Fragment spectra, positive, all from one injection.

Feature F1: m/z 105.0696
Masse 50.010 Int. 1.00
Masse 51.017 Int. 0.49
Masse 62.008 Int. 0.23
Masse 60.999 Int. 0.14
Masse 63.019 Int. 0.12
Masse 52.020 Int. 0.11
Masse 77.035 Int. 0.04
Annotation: Ion formula C8H9+; adduct and structure open. Much of the strong signal is not assigned to this ion. Retention time: 2.0 min.

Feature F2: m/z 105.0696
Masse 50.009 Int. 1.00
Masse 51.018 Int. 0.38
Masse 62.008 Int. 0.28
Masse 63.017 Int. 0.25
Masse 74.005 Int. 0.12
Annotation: Ion formula C8H9+; adduct and structure open. Much of the strong signal is not assigned to this ion. Retention time: 2.0 min.

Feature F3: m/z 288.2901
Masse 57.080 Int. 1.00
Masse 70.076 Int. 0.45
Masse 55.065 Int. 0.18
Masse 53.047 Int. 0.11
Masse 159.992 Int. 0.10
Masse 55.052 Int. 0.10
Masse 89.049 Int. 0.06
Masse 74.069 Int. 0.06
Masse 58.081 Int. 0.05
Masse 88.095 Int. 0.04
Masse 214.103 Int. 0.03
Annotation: Ion formula C17H38NO2+; adduct and structure open. A better scan would help confirm this. Much of the strong signal is not assigned to this ion. Retention time: 2.0 min.

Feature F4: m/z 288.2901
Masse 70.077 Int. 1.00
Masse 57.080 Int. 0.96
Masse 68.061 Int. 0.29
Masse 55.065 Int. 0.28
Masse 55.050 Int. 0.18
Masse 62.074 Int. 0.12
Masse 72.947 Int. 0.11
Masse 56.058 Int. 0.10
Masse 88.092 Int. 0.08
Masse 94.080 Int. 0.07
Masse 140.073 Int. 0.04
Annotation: Ion formula probably C17H38NO2+. A better scan would help confirm this. Much of the strong signal is not assigned to this ion. Retention time: 2.1 min.

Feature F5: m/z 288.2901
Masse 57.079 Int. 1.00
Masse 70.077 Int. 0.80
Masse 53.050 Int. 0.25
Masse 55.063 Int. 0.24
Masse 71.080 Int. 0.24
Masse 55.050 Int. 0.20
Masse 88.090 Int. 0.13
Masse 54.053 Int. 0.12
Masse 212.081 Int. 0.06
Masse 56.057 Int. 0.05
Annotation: Ion formula C17H38NO2+; adduct and structure open. A better scan would help confirm this. Much of the strong signal is not assigned to this ion. Retention time: 2.1 min.

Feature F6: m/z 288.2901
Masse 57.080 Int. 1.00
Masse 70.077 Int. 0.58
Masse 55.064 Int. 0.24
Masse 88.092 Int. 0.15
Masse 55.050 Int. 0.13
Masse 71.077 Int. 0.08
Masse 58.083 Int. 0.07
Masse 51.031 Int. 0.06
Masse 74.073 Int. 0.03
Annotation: Ion formula C17H38NO2+; adduct and structure open. A better scan would help confirm this. Much of the strong signal is not assigned to this ion. Retention time: 2.1 min.

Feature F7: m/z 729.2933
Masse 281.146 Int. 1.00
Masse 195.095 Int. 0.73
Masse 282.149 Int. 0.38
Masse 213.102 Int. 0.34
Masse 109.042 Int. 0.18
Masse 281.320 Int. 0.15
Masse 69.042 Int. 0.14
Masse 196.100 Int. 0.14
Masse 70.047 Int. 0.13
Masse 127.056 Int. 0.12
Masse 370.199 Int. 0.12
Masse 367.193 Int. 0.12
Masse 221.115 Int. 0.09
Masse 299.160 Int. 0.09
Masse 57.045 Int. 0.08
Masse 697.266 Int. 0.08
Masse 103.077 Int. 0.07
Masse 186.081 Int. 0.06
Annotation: Small ions: 103.077 C5H11O2+, 57.045 C2H5N2+. Retention time: 2.1 min.

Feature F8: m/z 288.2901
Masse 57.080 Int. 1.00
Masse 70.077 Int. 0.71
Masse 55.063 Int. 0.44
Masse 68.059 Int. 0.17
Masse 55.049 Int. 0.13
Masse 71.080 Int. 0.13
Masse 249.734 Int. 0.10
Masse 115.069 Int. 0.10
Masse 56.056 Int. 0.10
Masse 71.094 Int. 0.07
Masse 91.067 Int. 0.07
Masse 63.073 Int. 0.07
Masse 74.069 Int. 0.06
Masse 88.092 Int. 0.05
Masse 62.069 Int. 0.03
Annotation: Ion formula C17H38NO2+; adduct and structure open. A better scan would help confirm this. Much of the strong signal is not assigned to this ion. Retention time: 2.1 min.

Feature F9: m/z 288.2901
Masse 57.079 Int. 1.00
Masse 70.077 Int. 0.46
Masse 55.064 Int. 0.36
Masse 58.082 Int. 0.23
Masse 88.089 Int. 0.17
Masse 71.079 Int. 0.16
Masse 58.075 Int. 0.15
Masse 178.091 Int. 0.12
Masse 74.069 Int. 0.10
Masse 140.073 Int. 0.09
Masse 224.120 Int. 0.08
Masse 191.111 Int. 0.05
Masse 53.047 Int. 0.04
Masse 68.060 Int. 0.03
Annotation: Ion formula C17H38NO2+; adduct and structure open. A better scan would help confirm this. Much of the strong signal is not assigned to this ion. Retention time: 2.1 min.

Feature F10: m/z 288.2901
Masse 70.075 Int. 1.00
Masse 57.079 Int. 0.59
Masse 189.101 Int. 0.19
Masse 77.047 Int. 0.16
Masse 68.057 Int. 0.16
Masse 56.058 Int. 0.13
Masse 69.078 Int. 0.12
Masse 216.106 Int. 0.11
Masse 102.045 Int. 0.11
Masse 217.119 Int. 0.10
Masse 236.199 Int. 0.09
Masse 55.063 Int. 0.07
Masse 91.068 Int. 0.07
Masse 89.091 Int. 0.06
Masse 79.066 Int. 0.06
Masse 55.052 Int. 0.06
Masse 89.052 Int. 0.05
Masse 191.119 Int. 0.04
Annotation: Ion formula C17H38NO2+; adduct and structure open. A better scan would help confirm this. Much of the strong signal is not assigned to this ion. Retention time: 2.1 min.

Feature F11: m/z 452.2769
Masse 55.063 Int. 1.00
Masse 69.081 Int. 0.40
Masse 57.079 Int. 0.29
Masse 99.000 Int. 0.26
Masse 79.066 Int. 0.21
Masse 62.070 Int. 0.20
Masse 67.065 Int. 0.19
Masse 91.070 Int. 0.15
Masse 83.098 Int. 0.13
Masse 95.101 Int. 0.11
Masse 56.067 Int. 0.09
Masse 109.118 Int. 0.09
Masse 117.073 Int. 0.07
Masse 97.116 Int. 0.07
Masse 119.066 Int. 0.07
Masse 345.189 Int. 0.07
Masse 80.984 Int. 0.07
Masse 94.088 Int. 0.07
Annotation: Ion formula probably C21H43NO7P+. A better scan would help confirm this. Much of the strong signal is not assigned to this ion. Retention time: 2.1 min.

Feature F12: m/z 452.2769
Masse 55.053 Int. 1.00 C4H7+
Masse 69.068 Int. 0.46
Masse 77.038 Int. 0.32 C6H5+
Masse 57.033 Int. 0.24 C3H5O+
Masse 83.084 Int. 0.23 C6H11+
Masse 67.055 Int. 0.20 C5H7+
Masse 95.083 Int. 0.18
Masse 130.064 Int. 0.18 C9H8N+
Masse 81.070 Int. 0.17 C6H9+
Masse 218.091 Int. 0.15
Masse 115.052 Int. 0.13
Masse 79.053 Int. 0.11 C6H7+
Masse 326.132 Int. 0.11 C12H25NO7P+
Masse 141.985 Int. 0.10
Masse 80.971 Int. 0.10
Masse 194.077 Int. 0.10
Masse 268.931 Int. 0.09
Masse 56.056 Int. 0.09
Annotation: C21H43NO7P+; most likely C21H42NO7P as [M+H]+. No structure assigned. Likely class: Glycerophospholipids. Retention time: 2.1 min.

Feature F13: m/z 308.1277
Masse 191.083 Int. 1.00 C15H11+
Masse 203.072 Int. 0.70
Masse 204.078 Int. 0.70 C15H10N+
Masse 192.090 Int. 0.60
Masse 77.038 Int. 0.58 C6H5+
Masse 101.039 Int. 0.54 C8H5+
Masse 217.083 Int. 0.41
Masse 218.093 Int. 0.37
Masse 178.074 Int. 0.31
Masse 91.054 Int. 0.29 C7H7+
Masse 102.034 Int. 0.25 C7H4N+
Masse 79.054 Int. 0.22 C6H7+
Masse 177.063 Int. 0.20
Masse 128.047 Int. 0.19
Masse 205.083 Int. 0.19
Masse 201.064 Int. 0.18
Masse 115.054 Int. 0.16 C9H7+
Masse 190.074 Int. 0.16
Annotation: C19H18NO3+; most likely C19H17NO3 as [M+H]+. No structure assigned. Retention time: 2.1 min.

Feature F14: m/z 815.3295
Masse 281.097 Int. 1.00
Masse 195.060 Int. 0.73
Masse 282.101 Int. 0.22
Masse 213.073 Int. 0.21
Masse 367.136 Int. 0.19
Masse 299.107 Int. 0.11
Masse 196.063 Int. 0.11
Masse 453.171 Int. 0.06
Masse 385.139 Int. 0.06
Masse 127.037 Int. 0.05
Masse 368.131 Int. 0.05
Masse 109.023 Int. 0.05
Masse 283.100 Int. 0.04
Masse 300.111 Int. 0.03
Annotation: [M+Na]+ of C36H56O19, probably CC(O)CC(=O)OC(C)CC(=O)OC(C)CC(=O)OC(C)CC(=O)OC(C)CC(=O)OC(C)CC(=O)OC(C)CC(=O)OC(C)CC(=O)OC(C)CC(=O)O. Retention time: 2.1 min.
Structure candidates for C36H56O19 [M+Na]+, most likely first: 0.74 CC(O)CC(=O)OC(C)CC(=O)OC(C)CC(=O)OC(C)CC(=O)OC(C)CC(=O)OC(C)CC(=O)OC(C)CC(=O)OC(C)CC(=O)OC(C)CC(=O)O | 0.26 none of these

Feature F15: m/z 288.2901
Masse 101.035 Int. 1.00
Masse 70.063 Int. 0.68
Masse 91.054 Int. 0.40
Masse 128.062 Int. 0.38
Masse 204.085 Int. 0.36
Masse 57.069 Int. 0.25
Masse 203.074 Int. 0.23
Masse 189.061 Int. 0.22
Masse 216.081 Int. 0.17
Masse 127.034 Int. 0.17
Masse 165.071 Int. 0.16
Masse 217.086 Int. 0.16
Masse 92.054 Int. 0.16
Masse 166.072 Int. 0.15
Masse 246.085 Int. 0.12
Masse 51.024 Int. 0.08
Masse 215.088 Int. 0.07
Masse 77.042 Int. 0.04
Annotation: Ion formula probably C17H38NO2+. A better scan would help confirm this. Much of the strong signal is not assigned to this ion. Retention time: 2.1 min.

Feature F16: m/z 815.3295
Masse 281.099 Int. 1.00
Masse 195.061 Int. 0.78 C8H12NaO4+
Masse 367.137 Int. 0.15
Masse 213.070 Int. 0.15 C17H9+
Masse 299.109 Int. 0.14
Masse 196.066 Int. 0.13
Masse 385.138 Int. 0.08
Masse 368.141 Int. 0.08
Masse 282.103 Int. 0.07
Masse 453.165 Int. 0.04
Masse 214.067 Int. 0.04
Masse 369.134 Int. 0.03
Masse 471.179 Int. 0.03
Annotation: [M+Na]+ of C36H56O19, probably CC(O)CC(=O)OC(C)CC(=O)OC(C)CC(=O)OC(C)CC(=O)OC(C)CC(=O)OC(C)CC(=O)OC(C)CC(=O)OC(C)CC(=O)OC(C)CC(=O)O. Retention time: 2.1 min.
Structure candidates for C36H56O19 [M+Na]+, most likely first: 0.74 CC(O)CC(=O)OC(C)CC(=O)OC(C)CC(=O)OC(C)CC(=O)OC(C)CC(=O)OC(C)CC(=O)OC(C)CC(=O)OC(C)CC(=O)OC(C)CC(=O)O | 0.26 none of these

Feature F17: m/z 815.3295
Masse 281.100 Int. 1.00
Masse 195.064 Int. 0.76 C10H11O4+
Masse 367.131 Int. 0.21
Masse 299.108 Int. 0.15
Masse 368.130 Int. 0.11
Masse 282.101 Int. 0.10
Masse 213.069 Int. 0.07 C17H9+
Masse 453.173 Int. 0.06
Masse 196.066 Int. 0.06
Masse 385.136 Int. 0.06 C14H25O12+
Masse 87.044 Int. 0.04 C4H7O2+
Annotation: [M+Na]+ of C36H56O19, probably CC(O)CC(=O)OC(C)CC(=O)OC(C)CC(=O)OC(C)CC(=O)OC(C)CC(=O)OC(C)CC(=O)OC(C)CC(=O)OC(C)CC(=O)OC(C)CC(=O)O. Retention time: 2.1 min.
Structure candidates for C36H56O19 [M+Na]+, most likely first: 0.74 CC(O)CC(=O)OC(C)CC(=O)OC(C)CC(=O)OC(C)CC(=O)OC(C)CC(=O)OC(C)CC(=O)OC(C)CC(=O)OC(C)CC(=O)OC(C)CC(=O)O | 0.26 none of these

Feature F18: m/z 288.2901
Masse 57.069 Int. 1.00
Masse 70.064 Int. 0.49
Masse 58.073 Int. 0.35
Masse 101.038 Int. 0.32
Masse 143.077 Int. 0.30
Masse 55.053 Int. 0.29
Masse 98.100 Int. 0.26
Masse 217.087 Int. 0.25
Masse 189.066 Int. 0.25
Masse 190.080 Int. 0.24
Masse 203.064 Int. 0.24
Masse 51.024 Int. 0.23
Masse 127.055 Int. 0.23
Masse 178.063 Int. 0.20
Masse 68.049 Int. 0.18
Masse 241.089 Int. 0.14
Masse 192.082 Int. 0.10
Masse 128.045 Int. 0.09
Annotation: Ion formula C17H38NO2+; adduct and structure open. A better scan would help confirm this. Retention time: 2.1 min.

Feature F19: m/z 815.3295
Masse 281.097 Int. 1.00
Masse 195.063 Int. 0.89
Masse 367.134 Int. 0.32
Masse 282.100 Int. 0.21
Masse 368.132 Int. 0.17
Masse 213.073 Int. 0.14 C8H14NaO5+
Masse 299.109 Int. 0.14
Masse 196.065 Int. 0.13
Masse 453.170 Int. 0.10
Masse 109.024 Int. 0.09
Masse 214.074 Int. 0.08
Masse 127.034 Int. 0.05
Masse 70.041 Int. 0.05
Masse 627.230 Int. 0.05
Masse 300.111 Int. 0.04
Masse 369.131 Int. 0.04
Masse 255.080 Int. 0.03
Masse 454.185 Int. 0.03
Annotation: [M+Na]+ of C36H56O19, probably CC(O)CC(=O)OC(C)CC(=O)OC(C)CC(=O)OC(C)CC(=O)OC(C)CC(=O)OC(C)CC(=O)OC(C)CC(=O)OC(C)CC(=O)OC(C)CC(=O)O. Retention time: 2.1 min.
Structure candidates for C36H56O19 [M+Na]+, most likely first: 0.74 CC(O)CC(=O)OC(C)CC(=O)OC(C)CC(=O)OC(C)CC(=O)OC(C)CC(=O)OC(C)CC(=O)OC(C)CC(=O)OC(C)CC(=O)OC(C)CC(=O)O | 0.26 none of these

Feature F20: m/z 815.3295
Masse 281.097 Int. 1.00
Masse 195.061 Int. 0.85 C8H12NaO4+
Masse 213.071 Int. 0.36
Masse 367.133 Int. 0.29
Masse 282.103 Int. 0.24
Masse 196.060 Int. 0.18
Masse 283.100 Int. 0.12
Masse 299.108 Int. 0.11
Masse 300.113 Int. 0.07
Masse 197.071 Int. 0.06
Masse 692.221 Int. 0.06
Masse 368.130 Int. 0.06
Masse 460.161 Int. 0.05
Masse 149.035 Int. 0.05
Masse 453.169 Int. 0.05
Masse 636.201 Int. 0.05
Masse 117.984 Int. 0.04
Masse 214.085 Int. 0.04
Annotation: [M+Na]+ of C36H56O19, probably CC(O)CC(=O)OC(C)CC(=O)OC(C)CC(=O)OC(C)CC(=O)OC(C)CC(=O)OC(C)CC(=O)OC(C)CC(=O)OC(C)CC(=O)OC(C)CC(=O)O. Retention time: 2.2 min.
Structure candidates for C36H56O19 [M+Na]+, most likely first: 0.73 CC(O)CC(=O)OC(C)CC(=O)OC(C)CC(=O)OC(C)CC(=O)OC(C)CC(=O)OC(C)CC(=O)OC(C)CC(=O)OC(C)CC(=O)OC(C)CC(=O)O | 0.27 none of these

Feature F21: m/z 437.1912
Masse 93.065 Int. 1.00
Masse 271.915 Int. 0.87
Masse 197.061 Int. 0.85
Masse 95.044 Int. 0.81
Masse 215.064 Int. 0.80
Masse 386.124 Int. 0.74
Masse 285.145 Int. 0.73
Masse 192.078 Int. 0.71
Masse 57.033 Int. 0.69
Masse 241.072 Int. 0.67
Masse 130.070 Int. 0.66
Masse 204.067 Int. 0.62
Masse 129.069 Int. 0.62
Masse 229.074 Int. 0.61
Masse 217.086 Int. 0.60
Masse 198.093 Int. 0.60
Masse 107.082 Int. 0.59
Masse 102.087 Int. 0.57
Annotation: Small ions: 57.033 C3H5O+. Retention time: 2.2 min.

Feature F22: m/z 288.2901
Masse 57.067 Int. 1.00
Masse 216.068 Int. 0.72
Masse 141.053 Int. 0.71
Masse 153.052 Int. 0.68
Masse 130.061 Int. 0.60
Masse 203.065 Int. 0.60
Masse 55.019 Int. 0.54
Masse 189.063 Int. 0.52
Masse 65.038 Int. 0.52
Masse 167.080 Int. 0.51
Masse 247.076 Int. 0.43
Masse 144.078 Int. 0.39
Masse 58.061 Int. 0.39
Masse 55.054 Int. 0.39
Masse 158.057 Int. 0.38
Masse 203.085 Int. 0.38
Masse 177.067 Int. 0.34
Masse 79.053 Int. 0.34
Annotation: Ion formula C17H38NO2+; adduct and structure open. A better scan would help confirm this. Much of the strong signal is not assigned to this ion. Retention time: 2.2 min.

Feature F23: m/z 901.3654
Masse 281.098 Int. 1.00
Masse 195.061 Int. 0.46 C8H12NaO4+
Masse 367.136 Int. 0.35
Masse 453.172 Int. 0.10
Masse 299.107 Int. 0.10
Masse 282.101 Int. 0.09
Masse 368.140 Int. 0.07
Masse 539.203 Int. 0.05 C24H36NaO12+
Masse 213.070 Int. 0.05 C17H9+
Masse 454.171 Int. 0.05
Masse 385.149 Int. 0.04
Masse 196.062 Int. 0.04
Masse 557.213 Int. 0.03
Annotation: [M+Na]+ of C40H62O21, probably CC(O)CC(=O)OC(C)CC(=O)OC(C)CC(=O)OC(C)CC(=O)OC(C)CC(=O)OC(C)CC(=O)OC(C)CC(=O)OC(C)CC(=O)OC(C)CC(=O)OC(C)CC(=O)O. Likely class: Carboxylic acids and derivatives. Retention time: 2.2 min.
Structure candidates for C40H62O21 [M+Na]+, most likely first: 0.76 CC(O)CC(=O)OC(C)CC(=O)OC(C)CC(=O)OC(C)CC(=O)OC(C)CC(=O)OC(C)CC(=O)OC(C)CC(=O)OC(C)CC(=O)OC(C)CC(=O)OC(C)CC(=O)O | 0.24 none of these

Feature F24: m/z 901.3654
Masse 281.097 Int. 1.00
Masse 195.061 Int. 0.83 C8H12NaO4+
Masse 367.132 Int. 0.57
Masse 453.169 Int. 0.17
Masse 282.100 Int. 0.15
Masse 109.025 Int. 0.12 C4H6NaO2+
Masse 299.108 Int. 0.12
Masse 196.058 Int. 0.10
Masse 385.135 Int. 0.09 C14H25O12+
Masse 213.068 Int. 0.07
Masse 301.118 Int. 0.05
Masse 539.201 Int. 0.05 C22H35O15+
Masse 576.748 Int. 0.04
Masse 455.158 Int. 0.04
Masse 415.158 Int. 0.03
Masse 146.976 Int. 0.03
Masse 454.164 Int. 0.03
Annotation: [M+Na]+ of C40H62O21, probably CC(O)CC(=O)OC(C)CC(=O)OC(C)CC(=O)OC(C)CC(=O)OC(C)CC(=O)OC(C)CC(=O)OC(C)CC(=O)OC(C)CC(=O)OC(C)CC(=O)OC(C)CC(=O)O. Likely class: Carboxylic acids and derivatives. Retention time: 2.2 min.
Structure candidates for C40H62O21 [M+Na]+, most likely first: 0.74 CC(O)CC(=O)OC(C)CC(=O)OC(C)CC(=O)OC(C)CC(=O)OC(C)CC(=O)OC(C)CC(=O)OC(C)CC(=O)OC(C)CC(=O)OC(C)CC(=O)OC(C)CC(=O)O | 0.26 none of these

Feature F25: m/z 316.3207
Masse 57.070 Int. 1.00 C4H9+
Masse 70.066 Int. 0.57 C4H8N+
Masse 55.054 Int. 0.11 C4H7+
Masse 71.072 Int. 0.10
Masse 68.050 Int. 0.10 C4H6N+
Masse 143.074 Int. 0.09
Masse 203.076 Int. 0.08
Masse 53.037 Int. 0.08 C4H5+
Masse 77.036 Int. 0.07
Masse 231.106 Int. 0.05
Masse 91.052 Int. 0.03
Annotation: [M+H]+ of C19H41NO2; a weak lead is 2-[2-hydroxyethyl(pentadecyl)amino]ethanol, CCCCCCCCCCCCCCCN(CCO)CCO or something close to it. Likely class: Organonitrogen compounds. Retention time: 2.3 min.
Structure candidates for C19H41NO2 [M+H]+, most likely first: 0.54 2-[2-hydroxyethyl(pentadecyl)amino]ethanol, CCCCCCCCCCCCCCCN(CCO)CCO | 0.46 none of these

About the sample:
Sample origin: Antarctic bacteria
Acquired on: Agilent QTOF
Medium: M2
Project: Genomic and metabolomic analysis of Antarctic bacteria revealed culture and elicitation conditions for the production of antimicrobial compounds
Tags: Metabolome, Antarctic, Bacteria
Repository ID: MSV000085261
